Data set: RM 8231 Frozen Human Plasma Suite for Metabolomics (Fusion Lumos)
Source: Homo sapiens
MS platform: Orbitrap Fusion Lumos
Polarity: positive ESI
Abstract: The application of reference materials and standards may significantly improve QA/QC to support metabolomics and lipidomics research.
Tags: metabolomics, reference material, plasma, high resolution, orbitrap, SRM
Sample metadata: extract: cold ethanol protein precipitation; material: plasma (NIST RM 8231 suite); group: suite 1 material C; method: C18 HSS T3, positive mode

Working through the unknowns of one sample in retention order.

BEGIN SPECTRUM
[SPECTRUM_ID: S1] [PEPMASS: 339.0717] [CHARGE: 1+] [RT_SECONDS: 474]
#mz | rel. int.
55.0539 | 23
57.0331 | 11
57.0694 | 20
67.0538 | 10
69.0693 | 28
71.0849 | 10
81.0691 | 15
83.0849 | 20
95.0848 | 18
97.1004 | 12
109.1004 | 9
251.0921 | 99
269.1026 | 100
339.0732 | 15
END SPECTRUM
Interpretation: Small ions: 109.1004 C8H13+, 97.1004 C7H13+, 95.0848 C7H11+, 83.0849 C6H11+, 81.0691 C6H9+, 71.0849 C5H11+, 69.0693 C5H9+, 67.0538 C5H7+, 57.0694 C4H9+, 57.0331 C3H5O+, 55.0539 C4H7+.

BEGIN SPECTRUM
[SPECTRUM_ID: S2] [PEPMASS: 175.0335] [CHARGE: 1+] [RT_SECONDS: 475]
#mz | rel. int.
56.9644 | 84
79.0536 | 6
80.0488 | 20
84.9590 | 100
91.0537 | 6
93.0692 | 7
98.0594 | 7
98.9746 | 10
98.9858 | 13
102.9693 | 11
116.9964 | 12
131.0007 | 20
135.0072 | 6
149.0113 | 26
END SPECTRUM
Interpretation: Probably not a sample metabolite as such: calcium adduct ion, CaC5H13NOS+.

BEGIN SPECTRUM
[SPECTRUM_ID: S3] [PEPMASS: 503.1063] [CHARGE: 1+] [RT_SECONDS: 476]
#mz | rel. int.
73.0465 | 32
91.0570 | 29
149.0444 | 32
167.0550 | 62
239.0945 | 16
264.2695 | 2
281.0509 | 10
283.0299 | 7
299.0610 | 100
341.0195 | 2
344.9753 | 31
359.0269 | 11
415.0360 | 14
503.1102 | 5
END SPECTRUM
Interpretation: Reads as siloxane background ion.

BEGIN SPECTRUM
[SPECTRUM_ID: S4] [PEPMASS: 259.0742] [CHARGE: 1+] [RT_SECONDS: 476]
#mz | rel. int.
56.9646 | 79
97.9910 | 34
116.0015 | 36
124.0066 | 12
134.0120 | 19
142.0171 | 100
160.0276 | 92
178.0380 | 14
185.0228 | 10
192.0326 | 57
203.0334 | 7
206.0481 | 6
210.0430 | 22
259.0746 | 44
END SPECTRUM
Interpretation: Probably not a sample metabolite as such: calcium adduct ion, CaC12H15N2O2+.

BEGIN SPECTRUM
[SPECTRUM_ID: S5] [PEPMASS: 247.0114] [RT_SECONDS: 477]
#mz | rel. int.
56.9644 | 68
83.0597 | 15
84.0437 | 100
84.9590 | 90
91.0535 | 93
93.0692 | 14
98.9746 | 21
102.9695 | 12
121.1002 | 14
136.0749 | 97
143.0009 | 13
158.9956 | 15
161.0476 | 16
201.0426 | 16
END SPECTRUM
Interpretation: Reads as inorganic or metal-containing ion. A better scan would help confirm this.

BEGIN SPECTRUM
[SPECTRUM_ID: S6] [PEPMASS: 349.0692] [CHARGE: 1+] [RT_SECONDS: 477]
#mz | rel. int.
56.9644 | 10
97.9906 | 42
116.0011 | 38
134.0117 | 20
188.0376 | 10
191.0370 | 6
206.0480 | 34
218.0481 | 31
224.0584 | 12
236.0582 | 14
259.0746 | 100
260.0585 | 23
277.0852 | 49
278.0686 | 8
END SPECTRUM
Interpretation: Probably not a sample metabolite as such: calcium adduct ion, CaC14H17N2O6+.

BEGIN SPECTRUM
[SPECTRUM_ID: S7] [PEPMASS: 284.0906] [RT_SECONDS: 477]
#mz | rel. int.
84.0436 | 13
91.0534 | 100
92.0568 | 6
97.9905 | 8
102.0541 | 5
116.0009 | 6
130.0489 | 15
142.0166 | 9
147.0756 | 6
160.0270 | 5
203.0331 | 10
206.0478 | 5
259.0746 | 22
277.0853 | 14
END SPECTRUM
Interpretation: Ranked ion formulas (unconfirmed): C16H14NO4+ (38% of fragment height). The first would be C16H13NO4 as [M+H]+. Under C16H14NO4+: fragment formulas: 203.0331 C11H7O4+, 130.0489 C5H8NO3+, 102.0541 C4H8NO2+, 91.0534 C7H7+, 84.0436 C4H6NO+.

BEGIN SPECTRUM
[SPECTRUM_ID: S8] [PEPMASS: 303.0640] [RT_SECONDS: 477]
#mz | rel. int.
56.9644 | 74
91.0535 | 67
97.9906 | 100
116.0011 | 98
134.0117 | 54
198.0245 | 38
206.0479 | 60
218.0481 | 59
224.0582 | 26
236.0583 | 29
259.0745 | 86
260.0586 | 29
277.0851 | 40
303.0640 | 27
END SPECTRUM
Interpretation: Precursor loses HNCO to 260.0586, CO2 to 259.0745. Small ions: 91.0535 C7H7+. Often a marker: 91.0535 (benzyl or tropylium); isomers are possible.

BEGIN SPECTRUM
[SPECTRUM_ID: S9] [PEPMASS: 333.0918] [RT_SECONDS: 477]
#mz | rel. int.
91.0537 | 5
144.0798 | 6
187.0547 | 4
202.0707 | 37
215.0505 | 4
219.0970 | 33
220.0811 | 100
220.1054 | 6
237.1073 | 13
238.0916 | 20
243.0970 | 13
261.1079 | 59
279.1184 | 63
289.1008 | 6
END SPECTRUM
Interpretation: Small ions: 91.0537 C7H7+.

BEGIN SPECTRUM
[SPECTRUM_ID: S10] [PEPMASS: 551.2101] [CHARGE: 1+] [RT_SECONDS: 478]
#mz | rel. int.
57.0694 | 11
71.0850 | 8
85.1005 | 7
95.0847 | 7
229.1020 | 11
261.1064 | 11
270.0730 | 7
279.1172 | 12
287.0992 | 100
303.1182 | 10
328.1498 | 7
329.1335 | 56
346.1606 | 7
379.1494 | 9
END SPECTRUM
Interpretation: Tentative composition C26H32N4NaO8+.
Peak assignments: 57.0694 C4H9+; 71.0850 C5H11+; 85.1005 C6H13+; 95.0847 C7H11+; 229.1020 C6H17N2O7+; 261.1064 C10H17N2O6+; 279.1172 C10H19N2O7+; 303.1182 C15H20NaO5+; 328.1498 C17H23NNaO4+; 329.1335 C17H22NaO5+; 346.1606 C17H25NNaO5+; 379.1494 C21H24NaO5+

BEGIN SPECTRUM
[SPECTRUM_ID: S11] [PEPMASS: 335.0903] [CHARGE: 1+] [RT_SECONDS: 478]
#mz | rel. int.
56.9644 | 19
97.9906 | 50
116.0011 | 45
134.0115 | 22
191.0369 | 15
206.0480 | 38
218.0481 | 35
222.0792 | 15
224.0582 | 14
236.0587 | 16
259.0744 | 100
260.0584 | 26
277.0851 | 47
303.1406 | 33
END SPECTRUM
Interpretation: Probably not a sample metabolite as such: calcium adduct ion, CaC14H19N2O5+.

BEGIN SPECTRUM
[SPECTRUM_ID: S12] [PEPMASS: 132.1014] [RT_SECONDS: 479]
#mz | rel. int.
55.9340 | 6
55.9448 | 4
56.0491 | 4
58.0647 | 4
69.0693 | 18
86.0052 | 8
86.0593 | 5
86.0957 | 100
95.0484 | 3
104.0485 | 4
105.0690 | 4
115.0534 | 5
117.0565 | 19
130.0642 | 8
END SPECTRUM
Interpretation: [M+H]+ of C6H13NO2; a weak lead is Isoleucine, CCC(C)C(N)C(=O)O or something close to it. Likely class: Carboxylic acids and derivatives.
Peak assignments: 58.0647 C3H8N+ loss of C3H6O2; 69.0693 C5H9+ loss of CH5NO2; 86.0593 C4H8NO+ loss of C2H6O; 86.0957 C5H12N+ loss of CH2O2
Chance of each structure for C6H13NO2 [M+H]+: Isoleucine, CCC(C)C(N)C(=O)O (53%); Leucine, CC(C)CC(N)C(=O)O (5%); something else (42%)

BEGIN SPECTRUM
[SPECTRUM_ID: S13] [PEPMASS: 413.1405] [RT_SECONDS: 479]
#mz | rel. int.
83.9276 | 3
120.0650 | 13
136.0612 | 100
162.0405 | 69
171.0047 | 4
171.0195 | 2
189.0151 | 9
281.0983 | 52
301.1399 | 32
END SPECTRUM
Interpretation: Likely N6-Threonylcarbamoyladenosine, CC(O)C(NC(=O)Nc1ncnc2c1ncn2C1OC(CO)C(O)C1O)C(=O)O (C15H20N6O8, [M+H]+). Likely class: Purine nucleosides.
Peak assignments: 120.0650 C4H10NO3+; 136.0612 C5H6N5+ protonated adenine; 162.0405 C6H4N5O+; 281.0983 C12H15N3O5+•
Chance of each structure for C15H20N6O8 [M+H]+: N6-Threonylcarbamoyladenosine, CC(O)C(NC(=O)Nc1ncnc2c1ncn2C1OC(CO)C(O)C1O)C(=O)O (75%); something else (25%)

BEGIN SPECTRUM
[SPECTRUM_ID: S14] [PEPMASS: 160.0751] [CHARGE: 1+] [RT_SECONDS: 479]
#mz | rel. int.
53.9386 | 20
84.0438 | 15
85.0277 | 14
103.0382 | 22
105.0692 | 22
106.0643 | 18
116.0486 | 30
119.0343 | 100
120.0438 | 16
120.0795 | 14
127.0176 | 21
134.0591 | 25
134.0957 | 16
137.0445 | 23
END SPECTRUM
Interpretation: Tentative composition C10H10NO+. Some main peaks are unassigned, so the spectrum may be mixed.

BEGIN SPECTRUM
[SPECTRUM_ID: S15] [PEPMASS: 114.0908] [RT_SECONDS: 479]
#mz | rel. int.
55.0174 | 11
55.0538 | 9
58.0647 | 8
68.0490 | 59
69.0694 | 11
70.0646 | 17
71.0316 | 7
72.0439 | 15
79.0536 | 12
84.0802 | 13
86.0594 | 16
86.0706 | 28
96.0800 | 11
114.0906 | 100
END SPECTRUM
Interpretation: C6H12NO+; most likely C6H11NO as [M+H]+. No structure assigned.
Peak assignments: 55.0174 C3H3O+ loss of C3H9N; 55.0538 C4H7+ loss of C2H5NO; 58.0647 C3H8N+ loss of C3H4O; 68.0490 C4H6N+ loss of C2H6O; 69.0694 C5H9+ loss of CH3NO; 70.0646 C4H8N+ loss of C2H4O; 72.0439 C3H6NO+ loss of C3H6; 79.0536 C6H7+ loss of H2O + NH3; 84.0802 C5H10N+ loss of CH2O; 86.0594 C4H8NO+ loss of C2H4; 96.0800 C6H10N+ loss of H2O; 114.0906 precursor
Chance of each structure for C6H11NO [M+H]+: Caprolactam, OC1=NCCCCC1 (33%); 2-imino-4-methylpentanal, CC(C)CC(=N)C=O (5%); 2-iminohexanal, CCCCC(=N)C=O (5%); something else (57%)
